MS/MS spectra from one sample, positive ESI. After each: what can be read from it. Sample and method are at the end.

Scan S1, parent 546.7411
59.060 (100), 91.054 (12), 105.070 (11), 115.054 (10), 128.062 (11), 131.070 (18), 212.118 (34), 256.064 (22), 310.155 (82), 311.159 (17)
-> By mass alone: 131.070 C6H11O3+, 115.054 C9H7+, 105.070 C8H9+, 91.054 C7H7+, 59.060 C2H7N2+. No formula scored well. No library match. RT 646 s.

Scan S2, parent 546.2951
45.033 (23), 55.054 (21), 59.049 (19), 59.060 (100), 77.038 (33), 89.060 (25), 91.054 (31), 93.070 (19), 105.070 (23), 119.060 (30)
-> By mass alone: 119.060 C7H7N2+, 105.070 C8H9+, 93.070 C7H9+, 91.054 C7H7+, 89.060 C4H9O2+, 77.038 C6H5+, 59.060 C2H7N2+, 59.049 C3H7O+, 55.054 C4H7+, 45.033 C2H5O+. Commonly read as 91.054 (benzyl or tropylium), 89.060 (polyethylene glycol unit), though other structures fit. No formula scored well. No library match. RT 647 s.

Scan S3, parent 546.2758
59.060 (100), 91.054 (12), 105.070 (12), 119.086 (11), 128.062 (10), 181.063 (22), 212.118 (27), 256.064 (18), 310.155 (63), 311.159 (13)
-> By mass alone: 119.086 C9H11+, 105.070 C8H9+, 91.054 C7H7+, 59.060 C2H7N2+. No formula scored well. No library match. RT 648 s.

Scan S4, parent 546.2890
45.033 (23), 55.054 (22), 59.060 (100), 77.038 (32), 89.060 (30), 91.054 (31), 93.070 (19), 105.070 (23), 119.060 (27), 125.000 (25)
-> By mass alone: 119.060 C7H7N2+, 105.070 C8H9+, 93.070 C7H9+, 91.054 C7H7+, 89.060 C4H9O2+, 77.038 C6H5+, 59.060 C2H7N2+, 55.054 C4H7+, 45.033 C2H5O+. Commonly read as 91.054 (benzyl or tropylium), 89.060 (polyethylene glycol unit), though other structures fit. No formula scored well. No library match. RT 648 s.

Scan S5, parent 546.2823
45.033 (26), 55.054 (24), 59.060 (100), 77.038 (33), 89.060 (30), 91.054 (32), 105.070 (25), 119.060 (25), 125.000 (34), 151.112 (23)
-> By mass alone: 151.112 C10H15O+, 119.060 C7H7N2+, 105.070 C8H9+, 91.054 C7H7+, 89.060 C4H9O2+, 77.038 C6H5+, 59.060 C2H7N2+, 55.054 C4H7+, 45.033 C2H5O+. Commonly read as 91.054 (benzyl or tropylium), 89.060 (polyethylene glycol unit), though other structures fit. No formula scored well. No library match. RT 649 s.

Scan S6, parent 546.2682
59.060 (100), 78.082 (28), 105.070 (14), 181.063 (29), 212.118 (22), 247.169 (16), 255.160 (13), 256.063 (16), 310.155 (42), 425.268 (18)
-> Ion formula probably C29H40NO9+. The call may need more than this one scan. RT 650 s.

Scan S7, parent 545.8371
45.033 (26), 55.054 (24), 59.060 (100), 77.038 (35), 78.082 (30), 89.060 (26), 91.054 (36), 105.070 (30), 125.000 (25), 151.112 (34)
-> By mass alone: 151.112 C10H15O+, 105.070 C8H9+, 91.054 C7H7+, 89.060 C4H9O2+, 77.038 C6H5+, 59.060 C2H7N2+, 55.054 C4H7+, 45.033 C2H5O+. Commonly read as 91.054 (benzyl or tropylium), 89.060 (polyethylene glycol unit), though other structures fit. No formula scored well. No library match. RT 650 s.

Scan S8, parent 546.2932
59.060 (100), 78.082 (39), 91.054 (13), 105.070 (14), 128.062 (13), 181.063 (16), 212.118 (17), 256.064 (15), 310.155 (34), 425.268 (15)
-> By mass alone: 105.070 C8H9+, 91.054 C7H7+, 59.060 C2H7N2+. No formula scored well. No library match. RT 651 s.

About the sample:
Study organism: Water
Material: river water passive sampler extract
Method: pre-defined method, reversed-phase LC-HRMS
